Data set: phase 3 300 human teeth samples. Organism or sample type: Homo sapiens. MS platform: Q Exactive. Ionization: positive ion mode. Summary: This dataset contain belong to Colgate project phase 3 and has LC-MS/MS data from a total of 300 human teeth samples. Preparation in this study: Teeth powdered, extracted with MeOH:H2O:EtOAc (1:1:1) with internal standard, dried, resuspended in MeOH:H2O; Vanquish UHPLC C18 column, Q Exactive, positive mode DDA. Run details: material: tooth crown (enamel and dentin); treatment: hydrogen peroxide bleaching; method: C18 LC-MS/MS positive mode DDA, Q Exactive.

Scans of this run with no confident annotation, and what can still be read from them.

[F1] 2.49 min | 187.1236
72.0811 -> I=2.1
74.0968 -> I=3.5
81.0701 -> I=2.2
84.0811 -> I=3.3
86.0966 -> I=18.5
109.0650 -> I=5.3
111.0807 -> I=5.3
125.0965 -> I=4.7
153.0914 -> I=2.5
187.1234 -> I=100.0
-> Main product ions: 84.0811 C5H10N+, 81.0701 C6H9+. Best ion formula, uncertain: C12H15N2+.

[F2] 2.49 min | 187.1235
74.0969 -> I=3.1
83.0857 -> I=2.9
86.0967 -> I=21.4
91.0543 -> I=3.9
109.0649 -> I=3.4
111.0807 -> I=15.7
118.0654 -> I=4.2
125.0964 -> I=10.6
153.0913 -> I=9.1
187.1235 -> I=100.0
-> Best ion formula, uncertain: C12H15N2+.

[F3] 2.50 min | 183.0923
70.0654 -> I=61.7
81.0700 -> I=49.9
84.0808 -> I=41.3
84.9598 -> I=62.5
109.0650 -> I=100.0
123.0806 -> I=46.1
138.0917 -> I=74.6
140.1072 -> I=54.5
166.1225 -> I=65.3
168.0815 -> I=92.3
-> By mass alone: 168.0815 C12H10N+, 81.0700 C6H9+. No formula scored well. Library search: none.

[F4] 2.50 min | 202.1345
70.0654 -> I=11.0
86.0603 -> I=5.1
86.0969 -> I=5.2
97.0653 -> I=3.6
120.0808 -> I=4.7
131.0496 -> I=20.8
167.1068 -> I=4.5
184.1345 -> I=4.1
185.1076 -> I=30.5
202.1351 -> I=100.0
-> Mass differences fit NH3 to 185.1076. Best ion formula, uncertain: C12H16N3+.

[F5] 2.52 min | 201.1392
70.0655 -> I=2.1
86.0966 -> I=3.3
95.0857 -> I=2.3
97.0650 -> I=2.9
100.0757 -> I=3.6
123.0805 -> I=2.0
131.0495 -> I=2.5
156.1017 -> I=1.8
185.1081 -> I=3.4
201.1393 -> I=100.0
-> Best ion formula, uncertain: C13H17N2+. This scan alone may not settle the call.

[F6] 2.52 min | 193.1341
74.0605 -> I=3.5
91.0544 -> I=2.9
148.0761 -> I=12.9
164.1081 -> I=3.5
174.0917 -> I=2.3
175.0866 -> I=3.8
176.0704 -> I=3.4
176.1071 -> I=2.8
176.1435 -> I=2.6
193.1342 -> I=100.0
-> Mass differences fit NH3 to 176.1071, C2H7N to 148.0761. Fragment formulas: 164.1081 C10H14NO+, 148.0761 C9H10NO+, 74.0605 C3H8NO+. Best ion formula, uncertain: C11H17N2O+.

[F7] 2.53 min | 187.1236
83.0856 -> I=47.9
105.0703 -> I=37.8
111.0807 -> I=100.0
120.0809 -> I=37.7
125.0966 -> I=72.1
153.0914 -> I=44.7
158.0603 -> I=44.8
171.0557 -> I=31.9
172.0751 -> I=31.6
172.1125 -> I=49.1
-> By mass alone: 172.1125 C12H14N+, 105.0703 C8H9+, 83.0856 C6H11+. No formula scored well. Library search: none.

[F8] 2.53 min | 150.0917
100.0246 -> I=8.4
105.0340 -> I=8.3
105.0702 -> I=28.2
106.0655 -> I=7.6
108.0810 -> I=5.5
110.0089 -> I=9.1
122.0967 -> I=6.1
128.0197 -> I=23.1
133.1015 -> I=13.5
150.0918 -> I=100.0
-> Mass differences fit CO to 122.0967, C2H2O to 108.0810, CH3NO to 105.0702, C2H7N to 105.0340. Fragment formulas: 106.0655 C7H8N+, 105.0702 C8H9+, 105.0340 C7H5O+. Ion formula C9H12NO+; adduct and structure open.

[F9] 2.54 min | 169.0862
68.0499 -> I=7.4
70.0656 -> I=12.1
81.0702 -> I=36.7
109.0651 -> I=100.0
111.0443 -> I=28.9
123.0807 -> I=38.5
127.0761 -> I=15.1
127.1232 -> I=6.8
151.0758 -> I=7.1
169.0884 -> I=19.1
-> Mass differences fit C2H2O to 127.0761, CH2O2 to 123.0807, C2H4O2 to 109.0651. By mass alone: 123.0807 C8H11O+, 109.0651 C7H9O+, 81.0702 C6H9+. No formula scored well. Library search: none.

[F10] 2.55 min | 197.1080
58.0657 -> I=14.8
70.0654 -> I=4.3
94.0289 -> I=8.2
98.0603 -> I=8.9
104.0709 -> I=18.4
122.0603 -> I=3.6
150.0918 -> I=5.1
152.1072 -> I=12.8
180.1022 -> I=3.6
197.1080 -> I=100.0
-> Best ion formula, uncertain: C13H13N2+. This ion alone may not settle the call.

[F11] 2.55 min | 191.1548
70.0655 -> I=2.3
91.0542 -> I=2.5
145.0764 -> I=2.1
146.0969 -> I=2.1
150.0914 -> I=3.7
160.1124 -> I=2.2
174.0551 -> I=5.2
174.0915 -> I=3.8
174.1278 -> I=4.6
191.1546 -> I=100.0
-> Mass differences fit NH3 to 174.1278, CH5N to 160.1124, C2H7N to 146.0969. Best ion formula, uncertain: C12H19N2+. This scan alone may not settle the call.

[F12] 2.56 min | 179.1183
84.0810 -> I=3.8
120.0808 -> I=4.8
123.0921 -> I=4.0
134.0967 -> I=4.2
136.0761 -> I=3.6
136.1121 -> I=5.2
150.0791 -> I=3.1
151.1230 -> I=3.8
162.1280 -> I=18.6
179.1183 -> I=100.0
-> Mass differences fit CO to 151.1230, HNCO to 136.1121, CH3NO to 134.0967. Assigned ions: 136.1121 C9H14N+, 120.0808 C8H10N+. Ion formula C10H15N2O+; adduct and structure open.

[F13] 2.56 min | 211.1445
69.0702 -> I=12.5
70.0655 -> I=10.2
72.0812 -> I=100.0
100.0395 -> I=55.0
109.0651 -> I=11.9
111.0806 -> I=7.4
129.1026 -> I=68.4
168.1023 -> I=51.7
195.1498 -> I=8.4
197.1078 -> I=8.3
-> Fragment formulas: 129.1026 C6H13N2O+, 72.0812 C4H10N+. C11H19N2O2+; most likely C11H18N2O2 as [M+H]+. No structure assigned.

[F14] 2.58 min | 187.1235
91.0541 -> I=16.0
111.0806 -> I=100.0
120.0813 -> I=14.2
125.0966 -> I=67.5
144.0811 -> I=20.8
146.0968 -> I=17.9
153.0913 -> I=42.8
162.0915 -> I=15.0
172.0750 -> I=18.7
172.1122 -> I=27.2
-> By mass alone: 172.1122 C12H14N+, 146.0968 C10H12N+, 144.0811 C10H10N+. No formula scored well. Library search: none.

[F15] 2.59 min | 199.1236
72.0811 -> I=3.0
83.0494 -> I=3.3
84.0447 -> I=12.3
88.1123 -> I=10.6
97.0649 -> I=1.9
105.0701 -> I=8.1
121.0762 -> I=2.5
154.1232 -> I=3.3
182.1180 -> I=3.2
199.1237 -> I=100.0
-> Mass differences fit C6H6 to 121.0762. Best ion formula, uncertain: C13H15N2+. This ion alone may not settle the call.
